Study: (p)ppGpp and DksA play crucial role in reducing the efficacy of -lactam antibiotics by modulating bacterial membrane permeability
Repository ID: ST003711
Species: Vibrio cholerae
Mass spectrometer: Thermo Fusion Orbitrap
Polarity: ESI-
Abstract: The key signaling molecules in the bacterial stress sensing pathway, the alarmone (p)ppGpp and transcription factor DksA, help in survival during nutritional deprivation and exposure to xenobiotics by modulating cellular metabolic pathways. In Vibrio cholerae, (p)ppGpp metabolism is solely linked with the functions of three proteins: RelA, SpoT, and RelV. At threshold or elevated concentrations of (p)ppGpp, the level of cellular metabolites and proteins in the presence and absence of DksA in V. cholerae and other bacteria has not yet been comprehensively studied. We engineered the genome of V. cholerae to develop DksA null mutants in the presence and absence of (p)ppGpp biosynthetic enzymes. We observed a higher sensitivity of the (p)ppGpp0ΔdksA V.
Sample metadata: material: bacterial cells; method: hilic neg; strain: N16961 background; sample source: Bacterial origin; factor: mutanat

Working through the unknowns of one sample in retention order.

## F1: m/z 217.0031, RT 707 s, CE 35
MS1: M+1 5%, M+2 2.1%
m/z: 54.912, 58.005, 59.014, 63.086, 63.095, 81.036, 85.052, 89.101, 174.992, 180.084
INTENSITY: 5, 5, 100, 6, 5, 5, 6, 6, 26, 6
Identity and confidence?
Tentative formulas, best first: C5H5N4O4S- (score 0.24, explains 58%); C4H11O6P2- (score 0.24, explains 44%). Neutral losses: C2H2O to 174.992.

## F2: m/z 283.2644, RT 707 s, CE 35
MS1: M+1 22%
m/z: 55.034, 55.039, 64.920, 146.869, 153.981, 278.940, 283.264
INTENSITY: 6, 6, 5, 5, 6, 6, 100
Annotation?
Ion formula probably C18H35O2-.

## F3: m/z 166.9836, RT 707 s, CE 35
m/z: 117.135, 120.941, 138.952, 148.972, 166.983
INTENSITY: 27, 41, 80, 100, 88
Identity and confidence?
Likely inorganic or metal-containing ion. (p = 0.65)

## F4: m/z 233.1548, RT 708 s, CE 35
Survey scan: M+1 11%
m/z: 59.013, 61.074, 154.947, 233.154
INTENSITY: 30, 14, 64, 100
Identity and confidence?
Ion formula probably C15H21O2-.

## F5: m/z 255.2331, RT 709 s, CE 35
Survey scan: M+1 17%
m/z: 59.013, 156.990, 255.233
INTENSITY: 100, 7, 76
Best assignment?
C16H31O2-; most likely C16H32O2 as [M-H]-. No structure assigned. (p = 0.79).
Structure candidates for C16H32O2 [M-H]-, most likely first: Palmitic acid, CCCCCCCCCCCCCCCC(=O)O: 0.35; Tetradecyl acetate, CCCCCCCCCCCCCCOC(C)=O: 0.11; not listed: 0.54
Annotated peaks: 255.233 = C16H31O2- (precursor); 59.013 = C2H3O2-

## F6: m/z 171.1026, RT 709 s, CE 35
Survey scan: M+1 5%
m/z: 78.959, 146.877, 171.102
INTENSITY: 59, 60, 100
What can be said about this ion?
Composition C9H15O3-; not identified further. A better scan would help confirm this.

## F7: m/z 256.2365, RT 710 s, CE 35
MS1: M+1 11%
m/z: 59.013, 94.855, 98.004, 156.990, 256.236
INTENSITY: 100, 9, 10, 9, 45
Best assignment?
C16H31O2-; most likely C16H32O2 as [M-H]-. No structure assigned. The selected precursor is its M+1 isotope peak. (p = 0.71)

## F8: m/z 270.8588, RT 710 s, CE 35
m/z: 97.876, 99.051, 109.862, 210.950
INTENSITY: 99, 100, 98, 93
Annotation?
Likely inorganic or metal-containing ion. (p = 0.65)

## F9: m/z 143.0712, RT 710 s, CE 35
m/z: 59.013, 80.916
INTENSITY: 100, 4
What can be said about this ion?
C7H11O3-; most likely C7H12O3 as [M-H]-. No structure assigned. (p = 0.88) The spectrum may be mixed.
Annotated peaks: 59.013 = C2H3O2-

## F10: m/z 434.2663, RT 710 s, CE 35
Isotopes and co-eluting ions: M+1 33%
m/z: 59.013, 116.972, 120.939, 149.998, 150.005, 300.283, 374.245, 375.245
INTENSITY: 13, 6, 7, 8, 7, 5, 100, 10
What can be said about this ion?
Ion formula probably C23H36N3O5-. A better scan would help confirm this.

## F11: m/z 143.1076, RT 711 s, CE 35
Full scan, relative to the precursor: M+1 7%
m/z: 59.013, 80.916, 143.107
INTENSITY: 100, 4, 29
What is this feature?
C8H15O2-; most likely C8H16O2 as [M-H]-. No structure assigned. (p = 0.79).
Structure candidates for C8H16O2 [M-H]-, most likely first: Hexyl acetate, CCCCCCOC(C)=O: 0.25; not listed: 0.75
Annotated peaks: 143.107 = C8H15O2- (precursor); 59.013 = C2H3O2-

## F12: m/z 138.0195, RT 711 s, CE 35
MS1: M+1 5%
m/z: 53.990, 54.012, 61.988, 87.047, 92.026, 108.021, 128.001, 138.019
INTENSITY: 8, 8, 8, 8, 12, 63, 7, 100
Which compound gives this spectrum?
Composition C6H4NO3-; not identified further.

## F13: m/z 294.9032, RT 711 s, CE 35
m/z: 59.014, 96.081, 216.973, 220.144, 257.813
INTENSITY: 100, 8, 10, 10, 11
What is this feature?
Likely salt cluster ion: C4H6O8ClK2-. A better scan would help confirm this. (p = 0.94)

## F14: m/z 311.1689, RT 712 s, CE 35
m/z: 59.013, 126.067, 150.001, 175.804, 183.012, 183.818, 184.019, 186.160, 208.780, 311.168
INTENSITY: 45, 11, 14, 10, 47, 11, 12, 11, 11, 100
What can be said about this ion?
Ion formula probably C17H27O3S-. A better scan would help confirm this. (p = 0.83) The spectrum may be mixed.
Structure candidates for C17H28O3S [M-H]-, most likely first: 4-undecan-3-ylbenzenesulfonic acid, CCCCCCCCC(CC)c1ccc(S(=O)(=O)O)cc1: 0.06; 4-undecylbenzenesulfonic acid, CCCCCCCCCCCc1ccc(S(=O)(=O)O)cc1: 0.04; C11-LAS, CCCCCCC(CCCC)c1ccc(S(=O)(=O)O)cc1: 0.03; not listed: 0.87
Annotated peaks: 311.168 = C17H27O3S- (precursor); 184.019 = C8H8O3S-•; 183.012 = C8H7O3S-; 59.013 = C2H3O2-

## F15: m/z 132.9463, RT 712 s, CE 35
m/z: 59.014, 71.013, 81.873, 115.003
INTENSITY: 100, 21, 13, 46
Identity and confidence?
Ion formula probably CH3Cl2O3-. This ion alone may not settle the call. Much of the strong signal is not assigned to this ion.

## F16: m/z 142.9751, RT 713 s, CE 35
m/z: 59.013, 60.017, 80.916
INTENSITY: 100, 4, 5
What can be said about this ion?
Ion formula probably C2H4ClO5-. This ion alone may not settle the call. (p = 0.74) The spectrum may be mixed.

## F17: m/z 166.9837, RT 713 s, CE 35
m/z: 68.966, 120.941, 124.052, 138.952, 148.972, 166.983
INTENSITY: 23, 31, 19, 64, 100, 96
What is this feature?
Likely inorganic or metal-containing ion. (p = 0.65)

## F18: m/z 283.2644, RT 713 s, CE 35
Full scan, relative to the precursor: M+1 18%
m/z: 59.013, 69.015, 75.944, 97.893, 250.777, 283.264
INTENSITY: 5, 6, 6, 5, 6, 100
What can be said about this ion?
Ion formula probably C18H35O2-.

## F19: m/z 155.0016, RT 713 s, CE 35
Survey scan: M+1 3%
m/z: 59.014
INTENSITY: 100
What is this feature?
Ion formula probably C3H7O5S-. This spectrum alone may not be enough to confirm it. (p = 0.84).
Structure candidates for C3H8O5S [M-H]-, most likely first: LLQ, O=S(=O)(O)CC(O)CO: 0.45; 2,2-dihydroxypropane-1-sulfonic acid, CC(O)(O)CS(=O)(=O)O: 0.03; not listed: 0.52
Annotated peaks: 59.014 = C2H3O2-

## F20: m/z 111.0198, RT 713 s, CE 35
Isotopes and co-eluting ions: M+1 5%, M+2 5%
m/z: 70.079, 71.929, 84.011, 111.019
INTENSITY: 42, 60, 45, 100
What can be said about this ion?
Ion formula probably C4H3N2O2-. Much of the strong signal is not assigned to this ion.

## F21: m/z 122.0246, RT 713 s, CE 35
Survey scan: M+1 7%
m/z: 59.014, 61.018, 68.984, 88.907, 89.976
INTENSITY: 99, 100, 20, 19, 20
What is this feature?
Composition C6H4NO2-; not identified further. A better scan would help confirm this.

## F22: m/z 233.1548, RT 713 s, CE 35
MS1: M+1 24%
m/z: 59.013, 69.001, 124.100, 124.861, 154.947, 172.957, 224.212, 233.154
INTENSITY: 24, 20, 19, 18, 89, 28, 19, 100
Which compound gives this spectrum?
Composition C15H21O2-; not identified further. A better scan would help confirm this. Much of the strong signal is not assigned to this ion.
